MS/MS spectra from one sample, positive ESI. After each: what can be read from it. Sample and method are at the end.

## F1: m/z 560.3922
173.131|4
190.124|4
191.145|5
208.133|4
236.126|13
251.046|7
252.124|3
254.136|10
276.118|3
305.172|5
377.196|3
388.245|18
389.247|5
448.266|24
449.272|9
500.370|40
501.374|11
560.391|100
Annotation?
C31H55NNaO6+; most likely C31H55NO6 as [M+Na]+. No structure assigned. Estimated probability 0.81. Observed at 9.3 min.
Assigned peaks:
560.391 = C31H55NNaO6+ (precursor)
500.370 = C29H51NNaO4+
449.272 = C23H40NNaO6+•
448.266 = C23H39NNaO6+
388.245 = C21H35NNaO4+
305.172 = C16H26NaO4+
254.136 = C11H21NNaO4+
236.126 = C11H19NNaO3+
208.133 = C12H18NO2+

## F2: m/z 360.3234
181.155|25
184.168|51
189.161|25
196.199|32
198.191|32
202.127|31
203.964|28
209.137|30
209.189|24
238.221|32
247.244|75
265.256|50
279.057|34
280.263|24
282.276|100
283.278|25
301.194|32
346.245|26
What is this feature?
Composition C22H43NNaO+; not identified further. This ion alone may not settle the call. Observed at 9.3 min.

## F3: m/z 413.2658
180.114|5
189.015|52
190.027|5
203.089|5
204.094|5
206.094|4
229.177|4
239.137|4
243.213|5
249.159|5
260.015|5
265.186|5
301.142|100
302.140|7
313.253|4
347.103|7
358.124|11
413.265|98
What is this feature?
C24H38NaO4+; most likely C24H38O4 as [M+Na]+. No structure assigned. Estimated probability 0.90. Observed at 9.3 min.
Assigned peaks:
413.265 = C24H38NaO4+ (precursor)
313.253 = C22H33O+
301.142 = C16H22NaO4+
189.015 = C8H6NaO4+
Chance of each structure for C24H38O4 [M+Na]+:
30% Dioctyl Phthalate, CCCCCCCCOC(=O)c1ccccc1C(=O)OCCCCCCCC
6% Diisooctyl phthalate, CC(C)CCCCCOC(=O)c1ccccc1C(=O)OCCCCCC(C)C
4% CCCCCCC(C)OC(=O)c1ccccc1C(=O)OC(C)CCCCCC
60% none of these

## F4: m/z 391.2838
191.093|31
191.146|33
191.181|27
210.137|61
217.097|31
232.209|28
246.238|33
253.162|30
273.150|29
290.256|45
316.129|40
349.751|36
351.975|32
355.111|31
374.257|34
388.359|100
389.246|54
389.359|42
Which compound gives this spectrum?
Ion formula probably C24H39O4+. This scan alone may not settle the call. Some main peaks are unassigned, so the spectrum may be mixed. Observed at 9.3 min.

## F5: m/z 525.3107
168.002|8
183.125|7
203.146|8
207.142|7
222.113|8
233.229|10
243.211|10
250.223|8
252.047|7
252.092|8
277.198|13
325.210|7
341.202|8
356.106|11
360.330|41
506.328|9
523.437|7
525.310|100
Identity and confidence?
Ion formula probably C30H47NaO4P+. This ion alone may not settle the call. Observed at 9.4 min.

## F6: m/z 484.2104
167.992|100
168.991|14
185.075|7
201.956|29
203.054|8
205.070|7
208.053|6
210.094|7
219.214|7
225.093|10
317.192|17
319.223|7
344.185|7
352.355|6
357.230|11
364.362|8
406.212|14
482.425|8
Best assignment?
Ranked ion formulas (unconfirmed): C22H34N3O7S+ 0.08. Observed at 9.4 min.

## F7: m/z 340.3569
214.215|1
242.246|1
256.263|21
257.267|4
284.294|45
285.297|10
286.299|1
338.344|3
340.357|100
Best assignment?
Ion formula probably C22H46NO+. The call may need more than this one scan. Estimated probability 0.71. Observed at 9.4 min.
Assigned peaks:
340.357 = C22H46NO+ (precursor)
284.294 = C18H38NO+
256.263 = C16H34NO+

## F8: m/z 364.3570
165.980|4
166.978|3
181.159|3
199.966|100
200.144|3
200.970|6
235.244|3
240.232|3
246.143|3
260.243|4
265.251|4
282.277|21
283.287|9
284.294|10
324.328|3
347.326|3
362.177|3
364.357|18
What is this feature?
Ion formula probably C24H46NO+. This scan alone may not settle the call. Some main peaks are unassigned, so the spectrum may be mixed. Observed at 9.5 min.

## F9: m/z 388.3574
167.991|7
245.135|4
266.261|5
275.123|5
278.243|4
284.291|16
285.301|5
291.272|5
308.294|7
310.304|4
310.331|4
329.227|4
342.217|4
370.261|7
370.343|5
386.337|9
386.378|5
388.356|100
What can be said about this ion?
Composition C26H46NO+; not identified further. This scan alone may not settle the call. Observed at 9.5 min.

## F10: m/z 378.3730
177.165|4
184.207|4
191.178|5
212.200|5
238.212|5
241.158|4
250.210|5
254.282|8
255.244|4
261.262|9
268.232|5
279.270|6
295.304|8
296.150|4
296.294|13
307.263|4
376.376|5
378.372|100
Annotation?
Ion formula probably C25H48NO+. Observed at 9.5 min.

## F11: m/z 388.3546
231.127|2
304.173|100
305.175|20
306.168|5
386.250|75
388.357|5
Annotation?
Composition C24H47NNaO+; not identified further. This ion alone may not settle the call. Some main peaks are unassigned, so the spectrum may be mixed. Observed at 9.7 min.

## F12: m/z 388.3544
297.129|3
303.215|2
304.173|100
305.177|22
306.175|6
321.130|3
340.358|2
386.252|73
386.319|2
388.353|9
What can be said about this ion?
Composition C24H47NNaO+; not identified further. This ion alone may not settle the call. Some main peaks are unassigned, so the spectrum may be mixed. Observed at 9.7 min.

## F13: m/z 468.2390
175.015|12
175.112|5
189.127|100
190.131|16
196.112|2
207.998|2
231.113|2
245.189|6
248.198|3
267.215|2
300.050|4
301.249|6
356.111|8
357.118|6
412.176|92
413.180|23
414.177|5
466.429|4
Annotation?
Ion formula probably C27H34NO6+. This scan alone may not settle the call. Estimated probability 0.55. Observed at 9.8 min.
Assigned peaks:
412.176 = C23H26NO6+
356.111 = C19H18NO6+
300.050 = C15H10NO6+
245.189 = C17H25O+
189.127 = C13H17O+
175.112 = C12H15O+

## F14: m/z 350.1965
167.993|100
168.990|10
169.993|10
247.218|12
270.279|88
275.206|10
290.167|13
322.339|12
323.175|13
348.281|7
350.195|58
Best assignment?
Ion formula probably C20H32NS2+. This scan alone may not settle the call. Observed at 9.9 min.

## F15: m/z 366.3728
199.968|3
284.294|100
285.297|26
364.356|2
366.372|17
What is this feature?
Tentatively N-cyclohexyloctadecanamide, CCCCCCCCCCCCCCCCCC(=O)NC1CCCCC1 or a related isomer (C24H47NO, [M+H]+). Estimated probability 0.66. Observed at 9.9 min.
Assigned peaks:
366.372 = C24H48NO+ (precursor)
284.294 = C18H38NO+
Chance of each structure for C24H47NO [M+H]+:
66% N-cyclohexyloctadecanamide, CCCCCCCCCCCCCCCCCC(=O)NC1CCCCC1
34% none of these

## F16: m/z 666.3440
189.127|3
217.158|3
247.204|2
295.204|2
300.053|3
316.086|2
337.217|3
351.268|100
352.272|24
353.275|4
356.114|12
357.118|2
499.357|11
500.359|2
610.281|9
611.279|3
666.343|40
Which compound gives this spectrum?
Ranked ion formulas (unconfirmed): C29H52N3O14+ 0.31. Observed at 9.9 min.

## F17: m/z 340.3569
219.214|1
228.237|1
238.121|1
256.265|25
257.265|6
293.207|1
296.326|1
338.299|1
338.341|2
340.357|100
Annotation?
Composition C22H46NO+; not identified further. This scan alone may not settle the call. Observed at 9.9 min.

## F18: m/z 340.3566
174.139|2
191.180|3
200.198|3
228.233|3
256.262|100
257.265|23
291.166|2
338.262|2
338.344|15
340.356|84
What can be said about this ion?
Composition C22H46NO+; not identified further. This scan alone may not settle the call. Estimated probability 0.92. Observed at 9.9 min.
Assigned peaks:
340.356 = C22H46NO+ (precursor)
256.262 = C16H34NO+

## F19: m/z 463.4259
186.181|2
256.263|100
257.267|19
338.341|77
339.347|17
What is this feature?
Ion formula probably C29H55N2O2+. Estimated probability 0.85. Observed at 10.0 min.
Assigned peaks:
338.341 = C22H44NO+
256.263 = C16H34NO+
Chance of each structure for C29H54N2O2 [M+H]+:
31% N-cyclohexyl-N-(cyclohexylcarbamoyl)hexadecanamide, CCCCCCCCCCCCCCCC(=O)N(C(=O)NC1CCCCC1)C1CCCCC1
69% none of these

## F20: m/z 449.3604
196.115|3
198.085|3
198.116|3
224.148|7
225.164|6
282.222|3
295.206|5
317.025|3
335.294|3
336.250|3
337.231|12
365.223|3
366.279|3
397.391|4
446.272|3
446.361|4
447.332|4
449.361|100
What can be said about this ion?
Ion formula probably C26H50NaO4+. This ion alone may not settle the call. Observed at 10.1 min.

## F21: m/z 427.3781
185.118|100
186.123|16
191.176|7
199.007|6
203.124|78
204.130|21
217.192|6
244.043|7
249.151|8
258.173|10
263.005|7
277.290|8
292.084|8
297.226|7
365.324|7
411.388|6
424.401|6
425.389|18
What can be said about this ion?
C26H51O4+; most likely C26H50O4 as [M+H]+. No structure assigned. Observed at 10.1 min.

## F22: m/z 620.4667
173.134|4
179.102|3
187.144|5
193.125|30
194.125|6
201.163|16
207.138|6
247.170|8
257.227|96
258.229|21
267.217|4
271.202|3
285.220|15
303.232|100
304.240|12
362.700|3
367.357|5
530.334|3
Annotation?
C40H62NO4+; most likely C40H58O4 as [M+NH4]+. No structure assigned. Estimated probability 0.73. Observed at 10.1 min.
Assigned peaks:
367.357 = C24H47O2+
304.240 = C20H32O2+•
303.232 = C20H31O2+
285.220 = C20H29O+
257.227 = C19H29+
247.170 = C16H23O2+
207.138 = C13H19O2+
201.163 = C15H21+

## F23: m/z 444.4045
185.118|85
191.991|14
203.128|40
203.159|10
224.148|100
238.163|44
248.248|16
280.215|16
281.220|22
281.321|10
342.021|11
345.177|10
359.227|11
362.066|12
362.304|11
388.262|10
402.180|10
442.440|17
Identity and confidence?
Ion formula probably C26H54NO4+. Observed at 10.1 min.

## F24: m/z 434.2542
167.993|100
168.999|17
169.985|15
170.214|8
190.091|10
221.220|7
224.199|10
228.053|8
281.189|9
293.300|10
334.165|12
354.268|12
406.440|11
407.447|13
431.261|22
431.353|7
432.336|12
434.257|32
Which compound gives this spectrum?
Ion formula probably C24H36NO6+. This scan alone may not settle the call. Estimated probability 0.67. Observed at 10.1 min.
Assigned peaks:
434.257 = C24H36NO6+ (precursor)
334.165 = C18H24NO5+
281.189 = C20H25O+

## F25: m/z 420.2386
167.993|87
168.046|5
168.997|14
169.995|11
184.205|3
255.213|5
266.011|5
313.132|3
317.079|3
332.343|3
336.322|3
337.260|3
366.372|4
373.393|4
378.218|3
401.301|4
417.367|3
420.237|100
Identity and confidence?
Ion formula probably C24H38NOS2+. This scan alone may not settle the call. Estimated probability 0.69. Observed at 10.1 min.
Assigned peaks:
420.237 = C24H38NOS2+ (precursor)
255.213 = C16H31S+
167.993 = C7H6NS2+
Chance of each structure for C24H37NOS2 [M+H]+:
13% CCCCCCCCCCCCCCCCC(=O)Sc1nc2ccccc2s1 (in silico)
87% none of these

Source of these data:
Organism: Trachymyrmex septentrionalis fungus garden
Acquired on: maXis
Method: C18 reversed phase, ESI, maXis Q-TOF
Extract: dichloromethane/methanol
Material: fungus garden
Project: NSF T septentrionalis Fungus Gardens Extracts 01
